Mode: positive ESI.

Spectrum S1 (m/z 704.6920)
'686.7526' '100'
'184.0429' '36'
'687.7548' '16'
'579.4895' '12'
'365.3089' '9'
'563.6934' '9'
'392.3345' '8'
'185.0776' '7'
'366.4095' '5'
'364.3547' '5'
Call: Ion formula probably C46H90NO3+. Another ion of the same compound would help confirm this. Much of the strong signal is not assigned to this ion. Retention time: 67.3 min.

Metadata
Sample origin: Homo sapiens
Instrument: LTQ Orbitrap Velos
Material: primary human airway epithelial cells
Method: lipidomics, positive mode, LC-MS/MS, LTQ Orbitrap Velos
Time: 12 h
Treatment: icMERS-CoV infection
Extract: MPLEx chloroform/methanol, lipid phase
Title: Primary human airway epithelial cells lipidome response to an icMERS coronavirus
